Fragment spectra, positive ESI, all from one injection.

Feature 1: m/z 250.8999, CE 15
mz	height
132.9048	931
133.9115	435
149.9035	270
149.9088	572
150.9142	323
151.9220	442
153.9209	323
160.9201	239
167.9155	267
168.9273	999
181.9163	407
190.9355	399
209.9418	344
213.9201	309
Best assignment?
Likely inorganic or metal-containing ion. A better scan would help confirm this. (p = 0.78). Elutes at 14 s.

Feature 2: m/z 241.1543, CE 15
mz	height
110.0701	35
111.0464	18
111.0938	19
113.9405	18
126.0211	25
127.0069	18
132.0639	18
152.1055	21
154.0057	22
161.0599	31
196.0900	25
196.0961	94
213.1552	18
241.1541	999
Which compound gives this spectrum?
Composition C12H21N2O3+; not identified further. A better scan would help confirm this. Elutes at 56 s.

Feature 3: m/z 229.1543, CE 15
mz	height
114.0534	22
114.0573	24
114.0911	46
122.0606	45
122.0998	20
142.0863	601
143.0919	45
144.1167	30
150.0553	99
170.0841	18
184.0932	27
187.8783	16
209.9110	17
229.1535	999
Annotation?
Ion formula probably C11H21N2O3+. (p = 0.57). Elutes at 67 s.
Peak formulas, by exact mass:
114.0911 C6H12NO+
122.0606 C7H8NO+
142.0863 C7H12NO2+
229.1535 precursor

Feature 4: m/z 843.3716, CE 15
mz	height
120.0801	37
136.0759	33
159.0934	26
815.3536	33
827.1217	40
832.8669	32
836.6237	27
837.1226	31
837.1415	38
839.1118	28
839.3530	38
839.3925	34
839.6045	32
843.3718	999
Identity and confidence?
Likely multiply charged ion. This ion alone may not settle the call. (p = 0.90) The spectrum may be mixed. Elutes at 183 s.

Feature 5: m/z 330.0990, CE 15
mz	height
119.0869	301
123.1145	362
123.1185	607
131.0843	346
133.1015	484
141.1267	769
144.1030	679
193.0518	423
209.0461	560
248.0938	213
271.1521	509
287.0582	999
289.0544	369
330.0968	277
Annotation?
Composition C17H17ClN3O2+; not identified further. A better scan would help confirm this. Elutes at 193 s.

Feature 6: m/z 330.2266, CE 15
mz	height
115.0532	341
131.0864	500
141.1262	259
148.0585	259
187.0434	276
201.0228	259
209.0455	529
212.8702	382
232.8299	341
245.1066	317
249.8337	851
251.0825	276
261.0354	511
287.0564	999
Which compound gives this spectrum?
Composition C17H32NO5+; not identified further. A better scan would help confirm this. Much of the strong signal is not assigned to this ion. Elutes at 268 s.

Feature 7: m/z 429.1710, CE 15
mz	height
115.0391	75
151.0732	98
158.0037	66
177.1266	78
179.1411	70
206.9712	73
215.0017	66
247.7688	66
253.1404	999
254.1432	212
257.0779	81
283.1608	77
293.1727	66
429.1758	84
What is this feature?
Composition C18H30NaO10+; not identified further. A better scan would help confirm this. (p = 0.96). Elutes at 278 s.
Peak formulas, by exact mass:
115.0391 C5H7O3+
151.0732 C7H12NaO2+
179.1411 C10H20NaO+
215.0017 C4H7O10+
253.1404 C12H22NaO4+
429.1758 precursor

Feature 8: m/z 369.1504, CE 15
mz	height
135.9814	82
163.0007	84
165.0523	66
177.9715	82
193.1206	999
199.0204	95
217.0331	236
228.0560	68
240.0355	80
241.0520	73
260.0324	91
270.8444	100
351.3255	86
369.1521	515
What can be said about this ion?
Ion formula probably C16H26NaO8+. A better scan would help confirm this. (p = 0.76). Elutes at 290 s.
Peak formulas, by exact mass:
163.0007 C6H4NaO4+
165.0523 C7H10NaO3+
193.1206 C10H18NaO2+
199.0204 C6H8NaO6+
369.1521 precursor

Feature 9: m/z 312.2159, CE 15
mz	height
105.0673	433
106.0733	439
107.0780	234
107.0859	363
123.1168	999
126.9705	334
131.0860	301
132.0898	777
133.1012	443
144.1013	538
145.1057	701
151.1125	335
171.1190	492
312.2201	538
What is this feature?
Ion formula probably C17H30NO4+. Much of the strong signal is not assigned to this ion. Elutes at 365 s.

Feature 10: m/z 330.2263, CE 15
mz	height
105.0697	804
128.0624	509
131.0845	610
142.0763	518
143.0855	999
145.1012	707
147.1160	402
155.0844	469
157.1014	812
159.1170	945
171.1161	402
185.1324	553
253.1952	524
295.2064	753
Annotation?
Ion formula probably C17H32NO5+. This ion alone may not settle the call. (p = 0.79). Elutes at 375 s.
Peak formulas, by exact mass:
105.0697 C8H9+
131.0845 C10H11+
143.0855 C11H11+
145.1012 C11H13+
147.1160 C11H15+
155.0844 C12H11+
157.1014 C12H13+
159.1170 C12H15+
171.1161 C13H15+
185.1324 C14H17+

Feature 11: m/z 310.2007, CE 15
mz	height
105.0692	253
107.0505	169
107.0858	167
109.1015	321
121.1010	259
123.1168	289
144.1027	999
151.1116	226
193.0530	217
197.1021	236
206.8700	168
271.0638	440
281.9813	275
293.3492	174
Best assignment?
Ion formula probably C17H28NO4+. (p = 0.83). Elutes at 382 s.
Peak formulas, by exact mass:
105.0692 C8H9+
107.0505 C7H7O+
107.0858 C8H11+
109.1015 C8H13+
121.1010 C9H13+
123.1168 C9H15+
144.1027 C7H14NO2+
151.1116 C10H15O+

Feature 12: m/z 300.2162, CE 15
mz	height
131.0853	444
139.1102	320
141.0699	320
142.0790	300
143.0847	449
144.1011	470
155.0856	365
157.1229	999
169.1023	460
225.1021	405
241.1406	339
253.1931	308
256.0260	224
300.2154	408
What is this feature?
Ion formula probably C16H30NO4+. A better scan would help confirm this. (p = 0.80). Elutes at 388 s.
Peak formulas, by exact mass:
131.0853 C10H11+
141.0699 C11H9+
143.0847 C11H11+
144.1011 C7H14NO2+
155.0856 C12H11+
157.1229 C9H17O2+
169.1023 C13H13+
300.2154 precursor

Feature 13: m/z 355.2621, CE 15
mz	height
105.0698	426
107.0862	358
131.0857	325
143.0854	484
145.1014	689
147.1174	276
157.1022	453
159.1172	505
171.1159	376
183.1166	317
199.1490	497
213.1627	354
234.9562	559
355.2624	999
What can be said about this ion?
Ion formula probably C24H35O2+. (p = 0.83). Elutes at 389 s.
Peak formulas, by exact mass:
105.0698 C8H9+
107.0862 C8H11+
131.0857 C10H11+
143.0854 C11H11+
145.1014 C11H13+
147.1174 C11H15+
157.1022 C12H13+
159.1172 C12H15+
171.1159 C13H15+
183.1166 C14H15+
199.1490 C15H19+
213.1627 C16H21+
355.2624 precursor

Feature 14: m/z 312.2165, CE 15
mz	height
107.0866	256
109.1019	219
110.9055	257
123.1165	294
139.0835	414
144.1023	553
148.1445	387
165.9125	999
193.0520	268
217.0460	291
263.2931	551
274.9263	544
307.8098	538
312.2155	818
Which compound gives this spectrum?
Ion formula probably C17H30NO4+. A better scan would help confirm this. Much of the strong signal is not assigned to this ion. Elutes at 398 s.

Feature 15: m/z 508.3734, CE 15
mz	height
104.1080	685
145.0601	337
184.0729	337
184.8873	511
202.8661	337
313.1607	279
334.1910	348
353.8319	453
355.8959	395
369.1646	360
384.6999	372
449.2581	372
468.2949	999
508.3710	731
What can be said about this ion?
Low-mass fragments fit 145.0601 C5H9N2O3+, 104.1080 C5H14NO+. Commonly read as 104.1080 (choline), though other structures fit. Elutes at 556 s.

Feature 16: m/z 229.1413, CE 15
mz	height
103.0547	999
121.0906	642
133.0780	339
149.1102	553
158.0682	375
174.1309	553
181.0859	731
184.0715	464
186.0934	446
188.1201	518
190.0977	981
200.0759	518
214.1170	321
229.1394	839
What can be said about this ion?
Ranked ion formulas (unconfirmed): C12H21O4+ 0.10. Elutes at 592 s.

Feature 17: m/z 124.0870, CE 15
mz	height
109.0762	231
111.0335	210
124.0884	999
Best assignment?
Composition C6H10N3+; not identified further. A better scan would help confirm this. Elutes at 619 s.

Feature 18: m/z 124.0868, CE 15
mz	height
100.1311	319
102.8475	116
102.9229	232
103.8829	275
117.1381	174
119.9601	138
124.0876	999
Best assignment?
Composition C6H10N3+; not identified further. A better scan would help confirm this. Elutes at 633 s.

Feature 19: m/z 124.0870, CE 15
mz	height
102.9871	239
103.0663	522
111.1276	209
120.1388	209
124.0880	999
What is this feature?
Ion formula probably C6H10N3+. A better scan would help confirm this. Elutes at 681 s.

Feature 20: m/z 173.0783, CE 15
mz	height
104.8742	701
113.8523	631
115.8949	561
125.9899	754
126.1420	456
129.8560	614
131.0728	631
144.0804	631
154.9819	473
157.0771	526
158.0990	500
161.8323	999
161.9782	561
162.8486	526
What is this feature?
No annotation. Elutes at 686 s.

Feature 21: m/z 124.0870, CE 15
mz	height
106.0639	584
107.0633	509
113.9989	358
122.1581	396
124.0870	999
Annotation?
Ion formula probably C6H10N3+. A better scan would help confirm this. Elutes at 698 s.

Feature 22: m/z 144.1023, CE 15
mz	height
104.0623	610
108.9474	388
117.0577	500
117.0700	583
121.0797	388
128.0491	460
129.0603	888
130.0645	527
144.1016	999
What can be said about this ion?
Ion formula probably C7H14NO2+. Much of the strong signal is not assigned to this ion. The spectrum may be mixed. Elutes at 698 s.

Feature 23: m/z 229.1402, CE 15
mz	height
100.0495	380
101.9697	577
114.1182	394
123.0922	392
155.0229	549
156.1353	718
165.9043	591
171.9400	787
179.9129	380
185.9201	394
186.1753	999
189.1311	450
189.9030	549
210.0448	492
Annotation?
Low-mass fragments fit 100.0495 C3H6N3O+. Elutes at 726 s.

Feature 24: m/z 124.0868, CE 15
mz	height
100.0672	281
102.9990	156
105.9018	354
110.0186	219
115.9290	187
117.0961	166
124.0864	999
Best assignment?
Ion formula probably C6H10N3+. A better scan would help confirm this. Elutes at 745 s.

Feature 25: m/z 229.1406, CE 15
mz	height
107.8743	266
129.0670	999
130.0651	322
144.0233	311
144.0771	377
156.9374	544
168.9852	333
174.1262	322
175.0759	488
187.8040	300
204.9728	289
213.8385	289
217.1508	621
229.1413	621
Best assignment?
No annotation. Elutes at 757 s.

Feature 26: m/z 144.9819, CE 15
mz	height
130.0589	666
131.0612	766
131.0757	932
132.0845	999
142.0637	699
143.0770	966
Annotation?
Ion formula probably C5H2N2NaS+. A better scan would help confirm this. Much of the strong signal is not assigned to this ion. Elutes at 768 s.

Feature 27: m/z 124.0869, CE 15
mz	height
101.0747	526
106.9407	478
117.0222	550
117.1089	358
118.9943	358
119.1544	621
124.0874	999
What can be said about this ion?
Composition C6H10N3+; not identified further. A better scan would help confirm this. Much of the strong signal is not assigned to this ion. Elutes at 778 s.

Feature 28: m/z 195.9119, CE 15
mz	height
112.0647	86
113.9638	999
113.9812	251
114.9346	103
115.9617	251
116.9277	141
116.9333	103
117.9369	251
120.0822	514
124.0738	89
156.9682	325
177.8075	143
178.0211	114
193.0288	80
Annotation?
Likely inorganic or metal-containing ion. A better scan would help confirm this. (p = 0.78). Elutes at 819 s.

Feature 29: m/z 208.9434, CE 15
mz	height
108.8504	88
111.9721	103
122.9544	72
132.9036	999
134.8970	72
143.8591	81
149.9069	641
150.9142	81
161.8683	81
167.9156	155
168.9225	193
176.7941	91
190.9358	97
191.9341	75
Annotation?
Likely inorganic or metal-containing ion. A better scan would help confirm this. (p = 0.78). Elutes at 838 s.

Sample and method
Mass spectrometer: Waters SYNAPT G2-S
